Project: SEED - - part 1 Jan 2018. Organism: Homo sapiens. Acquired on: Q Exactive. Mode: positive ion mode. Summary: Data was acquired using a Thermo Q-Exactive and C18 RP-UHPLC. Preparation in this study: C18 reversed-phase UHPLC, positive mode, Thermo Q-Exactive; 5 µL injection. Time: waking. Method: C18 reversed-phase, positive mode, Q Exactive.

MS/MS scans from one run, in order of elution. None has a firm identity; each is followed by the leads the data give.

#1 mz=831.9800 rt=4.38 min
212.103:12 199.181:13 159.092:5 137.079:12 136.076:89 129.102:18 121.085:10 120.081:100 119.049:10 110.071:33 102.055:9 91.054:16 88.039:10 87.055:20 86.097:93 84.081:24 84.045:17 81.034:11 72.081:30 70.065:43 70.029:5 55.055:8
Small ions: 136.076 C8H10NO+, 129.102 C6H13N2O+, 120.081 C8H10N+, 110.071 C5H8N3+, 102.055 C4H8NO2+, 91.054 C7H7+, 88.039 C3H6NO2+, 87.055 C3H7N2O+, 86.097 C5H12N+, 84.081 C5H10N+, 84.045 C4H6NO+, 81.034 C5H5O+, 72.081 C4H10N+, 70.065 C4H8N+, 55.055 C4H7+. Often a marker: 136.076 (tyrosine immonium), 120.081 (phenylalanine immonium), 110.071 (histidine immonium); isomers are possible. No formula scored well. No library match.

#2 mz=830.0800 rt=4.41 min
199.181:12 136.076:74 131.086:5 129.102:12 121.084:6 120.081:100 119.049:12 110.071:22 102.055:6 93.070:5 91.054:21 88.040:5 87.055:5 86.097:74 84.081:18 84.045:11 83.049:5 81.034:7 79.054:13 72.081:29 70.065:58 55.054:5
Small ions: 136.076 C8H10NO+, 129.102 C6H13N2O+, 120.081 C8H10N+, 102.055 C4H8NO2+, 91.054 C7H7+, 88.040 C3H6NO2+, 86.097 C5H12N+, 84.081 C5H10N+, 84.045 C4H6NO+, 81.034 C5H5O+, 79.054 C6H7+, 72.081 C4H10N+, 70.065 C4H8N+. Often a marker: 136.076 (tyrosine immonium), 120.081 (phenylalanine immonium), 91.054 (benzyl or tropylium); isomers are possible. No formula scored well. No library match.

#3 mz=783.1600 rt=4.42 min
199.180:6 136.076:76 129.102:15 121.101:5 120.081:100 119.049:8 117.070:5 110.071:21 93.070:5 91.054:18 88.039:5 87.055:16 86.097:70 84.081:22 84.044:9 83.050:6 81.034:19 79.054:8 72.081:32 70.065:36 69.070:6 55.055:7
Small ions: 120.081 C8H10N+, 117.070 C9H9+, 110.071 C5H8N3+, 91.054 C7H7+, 88.039 C3H6NO2+, 87.055 C3H7N2O+, 86.097 C5H12N+, 84.081 C5H10N+, 84.044 C4H6NO+, 83.050 C5H7O+, 81.034 C5H5O+, 79.054 C6H7+, 72.081 C4H10N+, 70.065 C4H8N+, 69.070 C5H9+, 55.055 C4H7+. Often a marker: 120.081 (phenylalanine immonium), 110.071 (histidine immonium), 91.054 (benzyl or tropylium); isomers are possible. No formula scored well. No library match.

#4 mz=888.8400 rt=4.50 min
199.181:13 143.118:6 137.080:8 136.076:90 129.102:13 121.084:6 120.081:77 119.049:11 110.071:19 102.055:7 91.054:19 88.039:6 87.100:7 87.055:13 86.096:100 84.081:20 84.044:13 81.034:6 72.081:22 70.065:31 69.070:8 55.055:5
Small ions: 143.118 C7H15N2O+, 136.076 C8H10NO+, 129.102 C6H13N2O+, 120.081 C8H10N+, 102.055 C4H8NO2+, 91.054 C7H7+, 88.039 C3H6NO2+, 87.055 C3H7N2O+, 86.096 C5H12N+, 84.081 C5H10N+, 84.044 C4H6NO+, 81.034 C5H5O+, 72.081 C4H10N+, 70.065 C4H8N+, 69.070 C5H9+. Often a marker: 136.076 (tyrosine immonium), 120.081 (phenylalanine immonium), 91.054 (benzyl or tropylium); isomers are possible. No formula scored well. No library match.

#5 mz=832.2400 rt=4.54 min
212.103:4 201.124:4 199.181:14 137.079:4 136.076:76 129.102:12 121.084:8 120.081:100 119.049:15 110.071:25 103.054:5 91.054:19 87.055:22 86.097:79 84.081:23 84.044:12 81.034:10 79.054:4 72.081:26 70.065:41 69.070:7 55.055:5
Small ions: 136.076 C8H10NO+, 120.081 C8H10N+, 91.054 C7H7+, 87.055 C3H7N2O+, 86.097 C5H12N+, 84.081 C5H10N+, 84.044 C4H6NO+, 81.034 C5H5O+, 72.081 C4H10N+, 70.065 C4H8N+, 69.070 C5H9+. Often a marker: 136.076 (tyrosine immonium), 120.081 (phenylalanine immonium), 91.054 (benzyl or tropylium); isomers are possible. No formula scored well. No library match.

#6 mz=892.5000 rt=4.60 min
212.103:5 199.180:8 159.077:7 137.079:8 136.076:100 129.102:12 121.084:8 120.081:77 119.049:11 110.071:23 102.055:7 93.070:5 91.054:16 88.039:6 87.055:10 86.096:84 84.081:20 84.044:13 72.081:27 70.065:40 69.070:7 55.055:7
Small ions: 159.077 C6H11N2O3+, 136.076 C8H10NO+, 120.081 C8H10N+, 110.071 C5H8N3+, 102.055 C4H8NO2+, 93.070 C7H9+, 91.054 C7H7+, 88.039 C3H6NO2+, 87.055 C3H7N2O+, 86.096 C5H12N+, 84.081 C5H10N+, 84.044 C4H6NO+, 72.081 C4H10N+, 70.065 C4H8N+, 69.070 C5H9+, 55.055 C4H7+. Often a marker: 136.076 (tyrosine immonium), 120.081 (phenylalanine immonium), 110.071 (histidine immonium); isomers are possible. No formula scored well. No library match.

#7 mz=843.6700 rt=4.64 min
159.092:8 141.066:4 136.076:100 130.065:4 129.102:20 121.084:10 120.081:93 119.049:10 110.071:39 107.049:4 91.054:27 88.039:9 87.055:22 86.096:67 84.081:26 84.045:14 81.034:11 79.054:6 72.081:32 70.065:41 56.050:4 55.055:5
Small ions: 159.092 C10H11N2+, 136.076 C8H10NO+, 129.102 C6H13N2O+, 120.081 C8H10N+, 110.071 C5H8N3+, 91.054 C7H7+, 88.039 C3H6NO2+, 87.055 C3H7N2O+, 86.096 C5H12N+, 84.081 C5H10N+, 84.045 C4H6NO+, 81.034 C5H5O+, 79.054 C6H7+, 72.081 C4H10N+, 70.065 C4H8N+. Often a marker: 136.076 (tyrosine immonium), 120.081 (phenylalanine immonium), 110.071 (histidine immonium); isomers are possible. No formula scored well. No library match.

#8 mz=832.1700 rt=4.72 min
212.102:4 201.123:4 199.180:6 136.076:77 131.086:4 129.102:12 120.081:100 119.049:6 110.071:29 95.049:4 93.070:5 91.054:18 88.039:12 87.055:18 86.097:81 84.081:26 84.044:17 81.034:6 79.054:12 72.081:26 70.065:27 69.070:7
Small ions: 136.076 C8H10NO+, 120.081 C8H10N+, 110.071 C5H8N3+, 93.070 C7H9+, 91.054 C7H7+, 88.039 C3H6NO2+, 87.055 C3H7N2O+, 86.097 C5H12N+, 84.081 C5H10N+, 84.044 C4H6NO+, 81.034 C5H5O+, 79.054 C6H7+, 72.081 C4H10N+, 70.065 C4H8N+, 69.070 C5H9+. Often a marker: 136.076 (tyrosine immonium), 120.081 (phenylalanine immonium), 110.071 (histidine immonium); isomers are possible. No formula scored well. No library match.

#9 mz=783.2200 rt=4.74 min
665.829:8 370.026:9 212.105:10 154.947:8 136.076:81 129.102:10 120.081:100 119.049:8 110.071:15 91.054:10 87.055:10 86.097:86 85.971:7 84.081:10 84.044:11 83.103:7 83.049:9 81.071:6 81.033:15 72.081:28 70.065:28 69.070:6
Small ions: 136.076 C8H10NO+, 129.102 C6H13N2O+, 120.081 C8H10N+, 110.071 C5H8N3+, 91.054 C7H7+, 87.055 C3H7N2O+, 86.097 C5H12N+, 84.081 C5H10N+, 84.044 C4H6NO+, 81.071 C6H9+, 81.033 C5H5O+, 72.081 C4H10N+, 70.065 C4H8N+, 69.070 C5H9+. Often a marker: 136.076 (tyrosine immonium), 120.081 (phenylalanine immonium), 86.097 (leucine or isoleucine immonium); isomers are possible. No formula scored well. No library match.

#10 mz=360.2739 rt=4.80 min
360.274:65[precursor] 342.264:58[C19H36NO4+] 341.282:5 314.268:19[C18H36NO3+] 296.257:7[C18H34NO2+] 260.256:4 228.243:5 163.075:33[C10H11O2+] 133.097:4 120.065:6[C4H10NO3+] 116.071:9[C5H10NO2+] 115.087:74 109.029:5[C6H5O2+] 105.033:17[C7H5O+] 102.055:57[C4H8NO2+] 74.060:21[C3H8NO+] 74.024:4[C2H4NO2+] 70.065:29[C4H8N+] 69.070:4[C5H9+] 59.049:6[C3H7O+] 58.066:24[C3H8N+] 56.050:100[C3H6N+]
C19H38NO5+; most likely C19H37NO5 as [M+H]+. No structure assigned. Likely class: Carboxylic acids and derivatives.

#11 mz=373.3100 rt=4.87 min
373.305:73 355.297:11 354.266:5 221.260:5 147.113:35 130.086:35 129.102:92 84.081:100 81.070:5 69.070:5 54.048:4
Small ions: 147.113 C6H15N2O2+, 129.102 C6H13N2O+, 84.081 C5H10N+. Often a marker: 84.081 (lysine or pipecolate immonium); isomers are possible. No formula scored well. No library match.

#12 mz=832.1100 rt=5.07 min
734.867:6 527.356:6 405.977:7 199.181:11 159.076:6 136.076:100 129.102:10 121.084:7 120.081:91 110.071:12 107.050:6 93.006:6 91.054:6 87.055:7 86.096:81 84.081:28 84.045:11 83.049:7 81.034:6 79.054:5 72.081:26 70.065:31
Small ions: 159.076 C6H11N2O3+, 136.076 C8H10NO+, 129.102 C6H13N2O+, 120.081 C8H10N+, 110.071 C5H8N3+, 107.050 C7H7O+, 91.054 C7H7+, 87.055 C3H7N2O+, 86.096 C5H12N+, 84.081 C5H10N+, 84.045 C4H6NO+, 83.049 C5H7O+, 81.034 C5H5O+, 79.054 C6H7+, 72.081 C4H10N+, 70.065 C4H8N+. Often a marker: 136.076 (tyrosine immonium), 120.081 (phenylalanine immonium), 86.096 (leucine or isoleucine immonium); isomers are possible. No formula scored well. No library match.

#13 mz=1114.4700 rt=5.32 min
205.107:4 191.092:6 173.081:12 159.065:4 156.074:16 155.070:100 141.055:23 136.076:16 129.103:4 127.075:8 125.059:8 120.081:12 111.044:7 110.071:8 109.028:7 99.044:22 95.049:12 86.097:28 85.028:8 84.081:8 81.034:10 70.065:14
Small ions: 155.070 C8H11O3+, 141.055 C7H9O3+, 136.076 C8H10NO+, 127.075 C7H11O2+, 120.081 C8H10N+, 111.044 C6H7O2+, 110.071 C5H8N3+, 99.044 C5H7O2+, 95.049 C6H7O+, 86.097 C5H12N+, 85.028 C4H5O2+, 84.081 C5H10N+, 81.034 C5H5O+, 70.065 C4H8N+. Often a marker: 136.076 (tyrosine immonium), 86.097 (leucine or isoleucine immonium); isomers are possible. No formula scored well. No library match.

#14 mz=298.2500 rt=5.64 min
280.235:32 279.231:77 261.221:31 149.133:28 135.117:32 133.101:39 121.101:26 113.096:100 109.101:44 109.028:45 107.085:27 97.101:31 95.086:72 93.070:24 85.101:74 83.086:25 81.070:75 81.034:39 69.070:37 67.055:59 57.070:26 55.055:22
Small ions: 149.133 C11H17+, 135.117 C10H15+, 133.101 C10H13+, 121.101 C9H13+, 113.096 C7H13O+, 109.101 C8H13+, 107.085 C8H11+, 97.101 C7H13+, 95.086 C7H11+, 93.070 C7H9+, 85.101 C6H13+, 83.086 C6H11+, 81.070 C6H9+, 81.034 C5H5O+, 69.070 C5H9+, 67.055 C5H7+, 57.070 C4H9+, 55.055 C4H7+. No formula scored well. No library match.

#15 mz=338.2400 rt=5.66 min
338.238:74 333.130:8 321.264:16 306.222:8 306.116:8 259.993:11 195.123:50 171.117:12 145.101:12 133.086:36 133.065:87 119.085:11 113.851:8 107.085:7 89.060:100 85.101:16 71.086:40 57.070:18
Small ions: 119.085 C9H11+, 107.085 C8H11+, 89.060 C4H9O2+, 85.101 C6H13+, 71.086 C5H11+, 57.070 C4H9+. Often a marker: 89.060 (polyethylene glycol unit); isomers are possible. No formula scored well. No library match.
